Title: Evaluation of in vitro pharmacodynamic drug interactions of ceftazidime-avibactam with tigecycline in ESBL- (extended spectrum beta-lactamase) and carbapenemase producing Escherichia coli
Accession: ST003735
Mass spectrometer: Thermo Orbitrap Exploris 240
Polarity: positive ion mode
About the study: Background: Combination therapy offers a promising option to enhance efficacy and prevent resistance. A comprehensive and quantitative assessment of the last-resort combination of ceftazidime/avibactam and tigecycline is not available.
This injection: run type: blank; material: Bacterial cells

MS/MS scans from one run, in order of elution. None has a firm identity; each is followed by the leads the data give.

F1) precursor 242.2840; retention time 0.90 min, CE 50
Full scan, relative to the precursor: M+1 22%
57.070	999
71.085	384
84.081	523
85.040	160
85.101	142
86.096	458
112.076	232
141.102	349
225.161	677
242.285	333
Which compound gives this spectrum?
The ion is C16H36N+.

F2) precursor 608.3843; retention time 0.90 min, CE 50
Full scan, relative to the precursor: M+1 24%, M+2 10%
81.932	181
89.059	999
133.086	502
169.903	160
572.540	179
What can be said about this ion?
Tentatively HO-PEG13-OH, OCCOCCOCCOCCOCCOCCOCCOCCOCCOCCOCCOCCOCCO (C26H54O14, [M+NH4]+). (p = 0.65).
Fragment ions: 89.059: C4H9O2+; 133.086: C6H13O3+
Structure candidates for C26H54O14 [M+NH4]+, most likely first: HO-PEG13-OH, OCCOCCOCCOCCOCCOCCOCCOCCOCCOCCOCCOCCOCCO (0.65); something else (0.35)

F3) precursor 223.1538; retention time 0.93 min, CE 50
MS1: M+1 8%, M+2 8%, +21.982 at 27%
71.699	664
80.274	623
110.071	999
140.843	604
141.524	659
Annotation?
Ion formula probably C10H23O5+. May be an in-source fragment. Much of the strong signal is not assigned to this ion.

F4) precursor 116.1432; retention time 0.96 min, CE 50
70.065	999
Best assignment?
Ion formula probably C7H18N+. Much of the strong signal is not assigned to this ion. The spectrum may be mixed.

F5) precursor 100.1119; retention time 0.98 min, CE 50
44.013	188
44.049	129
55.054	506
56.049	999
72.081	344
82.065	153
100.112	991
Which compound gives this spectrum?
C6H14N+; most likely C6H13N as [M+H]+. No structure assigned. (p = 0.88) The spectrum may be mixed.
Fragment ions: 44.049: C2H6N+ (C4H8 lost); 55.054: C4H7+ (C2H7N lost); 56.049: C3H6N+ (C3H8 lost); 72.081: C4H10N+ (C2H4 lost); 100.112: C6H14N+ precursor

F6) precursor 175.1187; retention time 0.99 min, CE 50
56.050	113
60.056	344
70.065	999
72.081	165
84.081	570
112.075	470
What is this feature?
Likely Arginine, NC(N)=NCCCC(N)C(=O)O (C6H14N4O2, [M+H]+). (p = 0.75) The spectrum may be mixed.
Fragment ions: 56.050: C3H6N+; 70.065: C4H8N+; 72.081: C4H10N+; 84.081: C5H10N+ (CH5N3O2 lost)
Structure candidates for C6H14N4O2 [M+H]+, most likely first: Arginine, NC(N)=NCCCC(N)C(=O)O (0.75); something else (0.25)

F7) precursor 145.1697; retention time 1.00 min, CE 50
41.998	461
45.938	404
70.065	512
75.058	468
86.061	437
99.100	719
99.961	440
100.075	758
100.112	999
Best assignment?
C8H21N2+; most likely C8H20N2 as [M+H]+. No structure assigned. Much of the strong signal is not assigned to this ion. The spectrum may be mixed.

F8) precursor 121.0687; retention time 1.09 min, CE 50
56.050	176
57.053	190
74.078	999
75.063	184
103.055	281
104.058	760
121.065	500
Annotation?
The ion is C4H10NO3+. The selected precursor is its M+1 isotope peak. The spectrum may be mixed.

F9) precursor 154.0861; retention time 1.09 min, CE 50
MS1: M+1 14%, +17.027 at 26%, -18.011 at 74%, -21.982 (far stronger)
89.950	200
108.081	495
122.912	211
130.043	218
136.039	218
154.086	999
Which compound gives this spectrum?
The ion is C8H12NO2+.

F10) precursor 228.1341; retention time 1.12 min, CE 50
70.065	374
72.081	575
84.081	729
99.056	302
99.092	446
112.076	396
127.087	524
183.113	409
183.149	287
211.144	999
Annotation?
The ion is C10H18N3O3+. This ion alone may not settle the call. (p = 0.96) The spectrum may be mixed.
Fragment ions: 70.065: C4H8N+; 72.081: C4H10N+; 84.081: C5H10N+; 99.056: C4H7N2O+; 99.092: C5H11N2+; 112.076: C6H10NO+; 127.087: C6H11N2O+; 183.113: C9H15N2O2+ (CH3NO lost)

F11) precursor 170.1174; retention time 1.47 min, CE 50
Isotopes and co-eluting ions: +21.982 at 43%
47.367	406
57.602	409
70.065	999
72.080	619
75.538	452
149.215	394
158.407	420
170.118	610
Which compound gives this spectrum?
The ion is C9H16NO2+.

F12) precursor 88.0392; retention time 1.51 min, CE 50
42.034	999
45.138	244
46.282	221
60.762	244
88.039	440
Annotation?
The ion is C3H6NO2+. This ion alone may not settle the call. (p = 0.95) The spectrum may be mixed.
Fragment ions: 42.034: C2H4N+ (CH2O2 lost); 88.039: C3H6NO2+ precursor

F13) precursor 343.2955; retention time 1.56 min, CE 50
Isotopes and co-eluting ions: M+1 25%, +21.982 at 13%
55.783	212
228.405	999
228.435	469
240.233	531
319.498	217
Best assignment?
The ion is C19H39N2O3+. This scan alone may not settle the call. Much of the strong signal is not assigned to this ion.

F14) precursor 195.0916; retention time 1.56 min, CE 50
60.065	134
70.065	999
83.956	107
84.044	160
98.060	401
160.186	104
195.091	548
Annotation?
Ion formula probably C13H11N2+. The spectrum may be mixed.

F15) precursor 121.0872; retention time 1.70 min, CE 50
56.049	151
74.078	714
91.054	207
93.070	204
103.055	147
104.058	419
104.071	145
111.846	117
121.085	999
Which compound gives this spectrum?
Small ions: 93.070 C7H9+, 91.054 C7H7+, 56.049 C3H6N+. Formula: undetermined. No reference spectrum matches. The spectrum may be mixed.
